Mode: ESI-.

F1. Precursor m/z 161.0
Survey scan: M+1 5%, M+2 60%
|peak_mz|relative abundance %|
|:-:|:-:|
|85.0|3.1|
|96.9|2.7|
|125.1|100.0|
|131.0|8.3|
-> Ion formula C6H3Cl2O-; adduct and structure open. This scan alone may not settle the call. Retention 43.4 min. Collision energy 35.

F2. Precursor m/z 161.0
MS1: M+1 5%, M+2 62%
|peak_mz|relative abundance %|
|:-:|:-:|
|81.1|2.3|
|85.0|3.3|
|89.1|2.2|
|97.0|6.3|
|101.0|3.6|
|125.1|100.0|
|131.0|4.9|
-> Ion formula C6H3Cl2O-; adduct and structure open. This scan alone may not settle the call. Retention 43.4 min. Collision energy 35.

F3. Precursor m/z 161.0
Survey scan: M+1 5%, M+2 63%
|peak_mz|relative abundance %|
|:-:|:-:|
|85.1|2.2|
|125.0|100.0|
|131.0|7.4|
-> Ion formula C6H3Cl2O-; adduct and structure open. This scan alone may not settle the call. Retention 43.2 min. Collision energy 35.

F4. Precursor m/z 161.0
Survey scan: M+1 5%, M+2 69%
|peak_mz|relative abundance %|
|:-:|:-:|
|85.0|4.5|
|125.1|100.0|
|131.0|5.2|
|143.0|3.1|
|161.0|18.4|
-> Ion formula C6H3Cl2O-; adduct and structure open. This scan alone may not settle the call. Retention 43.5 min. Collision energy 35.

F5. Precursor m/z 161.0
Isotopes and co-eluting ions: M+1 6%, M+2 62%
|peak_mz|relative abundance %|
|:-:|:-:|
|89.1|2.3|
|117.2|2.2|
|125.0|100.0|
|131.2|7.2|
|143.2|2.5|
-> Ion formula C6H3Cl2O-; adduct and structure open. This scan alone may not settle the call. Retention 43.5 min. Collision energy 35.

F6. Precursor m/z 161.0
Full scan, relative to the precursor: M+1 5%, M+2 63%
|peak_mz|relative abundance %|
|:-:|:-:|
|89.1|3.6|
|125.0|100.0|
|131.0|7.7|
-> Ion formula C6H3Cl2O-; adduct and structure open. This scan alone may not settle the call. Retention 43.7 min. Collision energy 35.

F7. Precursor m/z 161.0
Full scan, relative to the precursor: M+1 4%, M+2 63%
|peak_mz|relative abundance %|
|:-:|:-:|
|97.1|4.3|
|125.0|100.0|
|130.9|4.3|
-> Ion formula C6H3Cl2O-; adduct and structure open. This scan alone may not settle the call. Retention 43.3 min. Collision energy 35.

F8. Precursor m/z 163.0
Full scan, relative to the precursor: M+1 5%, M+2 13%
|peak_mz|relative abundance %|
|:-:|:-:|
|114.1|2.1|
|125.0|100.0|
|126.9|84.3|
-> Tentative composition C6H3Cl2O-. The selected precursor is its M+2 isotope peak. Retention 43.4 min. Collision energy 35.

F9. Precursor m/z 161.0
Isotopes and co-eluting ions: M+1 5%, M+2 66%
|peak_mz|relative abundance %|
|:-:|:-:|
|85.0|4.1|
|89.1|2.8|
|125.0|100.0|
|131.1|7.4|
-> Ion formula C6H3Cl2O-; adduct and structure open. This scan alone may not settle the call. Retention 43.5 min. Collision energy 35.

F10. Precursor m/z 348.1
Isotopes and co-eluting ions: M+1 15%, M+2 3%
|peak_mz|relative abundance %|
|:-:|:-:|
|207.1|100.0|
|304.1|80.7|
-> Tentatively Ampicillin, CC1(C)SC2C(NC(=O)C(N)c3ccccc3)C(=O)N2C1C(=O)O or a related isomer (C16H19N3O4S, [M-H]-). This scan alone may not settle the call. (p = 0.56). Retention 43.7 min. Collision energy 35.
Structure candidates for C16H19N3O4S [M-H]-, most likely first: Ampicillin, CC1(C)SC2C(NC(=O)C(N)c3ccccc3)C(=O)N2C1C(=O)O: 56%; CC1(C)SC2CN(NC(=O)Cc3ccccc3)C(=O)N2C1C(=O)O: 6%; Penicillin T, CC1(C)SC2C(NC(=O)Cc3ccc(N)cc3)C(=O)N2C1C(=O)O: 6%; cephradine, CC1=C(C(=O)O)N2C(=O)C(NC(=O)C(N)C3=CCC=CC3)C2SC1: 4%; something else: 28%

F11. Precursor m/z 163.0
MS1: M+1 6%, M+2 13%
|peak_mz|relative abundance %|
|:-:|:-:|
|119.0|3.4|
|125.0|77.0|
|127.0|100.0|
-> Tentative composition C6H3Cl2O-. The selected precursor is its M+2 isotope peak. Retention 43.6 min. Collision energy 35.

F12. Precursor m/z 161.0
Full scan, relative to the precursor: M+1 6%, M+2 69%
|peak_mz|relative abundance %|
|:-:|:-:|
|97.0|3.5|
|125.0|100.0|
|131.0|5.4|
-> Reads as inorganic or metal-containing ion. (p = 0.65). Retention 43.6 min. Collision energy 35.

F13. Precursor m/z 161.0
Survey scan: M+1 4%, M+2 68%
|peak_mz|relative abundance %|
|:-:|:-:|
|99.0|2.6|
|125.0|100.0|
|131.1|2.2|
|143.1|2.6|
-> Ion formula C6H3Cl2O-; adduct and structure open. This scan alone may not settle the call. Retention 43.3 min. Collision energy 35.

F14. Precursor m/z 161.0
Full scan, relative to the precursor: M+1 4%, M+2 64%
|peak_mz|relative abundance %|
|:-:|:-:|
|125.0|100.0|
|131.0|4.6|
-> Ion formula C6H3Cl2O-; adduct and structure open. This scan alone may not settle the call. Retention 43.3 min. Collision energy 35.

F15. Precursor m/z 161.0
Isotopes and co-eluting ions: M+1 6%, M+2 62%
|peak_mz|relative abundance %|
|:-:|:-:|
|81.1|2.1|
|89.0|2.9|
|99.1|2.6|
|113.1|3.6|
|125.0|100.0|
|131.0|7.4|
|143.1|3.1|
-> Ion formula C6H3Cl2O-; adduct and structure open. This scan alone may not settle the call. Retention 43.6 min. Collision energy 35.

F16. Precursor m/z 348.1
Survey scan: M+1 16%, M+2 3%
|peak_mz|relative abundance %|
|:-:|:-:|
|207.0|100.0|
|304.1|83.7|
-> Tentatively Ampicillin, CC1(C)SC2C(NC(=O)C(N)c3ccccc3)C(=O)N2C1C(=O)O or a related isomer (C16H19N3O4S, [M-H]-). This scan alone may not settle the call. (p = 0.54). Retention 43.6 min. Collision energy 35.
Structure candidates for C16H19N3O4S [M-H]-, most likely first: Ampicillin, CC1(C)SC2C(NC(=O)C(N)c3ccccc3)C(=O)N2C1C(=O)O: 54%; Penicillin T, CC1(C)SC2C(NC(=O)Cc3ccc(N)cc3)C(=O)N2C1C(=O)O: 4%; something else: 42%

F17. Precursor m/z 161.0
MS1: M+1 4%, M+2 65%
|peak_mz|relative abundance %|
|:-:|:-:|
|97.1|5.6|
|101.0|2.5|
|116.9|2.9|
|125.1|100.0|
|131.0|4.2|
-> Ion formula C6H3Cl2O-; adduct and structure open. This scan alone may not settle the call. Retention 43.7 min. Collision energy 35.

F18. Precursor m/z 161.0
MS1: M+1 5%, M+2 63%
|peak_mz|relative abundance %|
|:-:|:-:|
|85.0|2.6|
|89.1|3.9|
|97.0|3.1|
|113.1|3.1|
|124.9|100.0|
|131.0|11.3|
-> Ion formula C6H3Cl2O-; adduct and structure open. This scan alone may not settle the call. Retention 43.7 min. Collision energy 35.

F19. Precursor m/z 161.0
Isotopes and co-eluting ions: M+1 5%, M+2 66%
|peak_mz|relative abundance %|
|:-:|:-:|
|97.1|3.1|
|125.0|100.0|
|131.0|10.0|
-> Ion formula C6H3Cl2O-; adduct and structure open. This scan alone may not settle the call. Retention 43.4 min. Collision energy 35.

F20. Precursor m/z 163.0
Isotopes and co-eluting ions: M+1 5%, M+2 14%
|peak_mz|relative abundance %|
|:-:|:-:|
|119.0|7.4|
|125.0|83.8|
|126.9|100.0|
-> Tentative composition C6H3Cl2O-. The selected precursor is its M+2 isotope peak. Retention 43.6 min. Collision energy 35.

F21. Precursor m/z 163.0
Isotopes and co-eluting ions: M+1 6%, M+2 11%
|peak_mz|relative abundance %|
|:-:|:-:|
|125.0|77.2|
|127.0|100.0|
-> Tentative composition C6H3Cl2O-. The selected precursor is its M+2 isotope peak. Retention 43.5 min. Collision energy 35.

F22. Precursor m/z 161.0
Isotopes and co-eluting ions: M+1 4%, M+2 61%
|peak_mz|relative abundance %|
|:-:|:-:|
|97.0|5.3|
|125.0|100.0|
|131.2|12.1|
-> Ion formula C6H3Cl2O-; adduct and structure open. This scan alone may not settle the call. Retention 43.4 min. Collision energy 35.

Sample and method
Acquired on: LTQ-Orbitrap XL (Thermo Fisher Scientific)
Sample metadata: blank or medium control
Study: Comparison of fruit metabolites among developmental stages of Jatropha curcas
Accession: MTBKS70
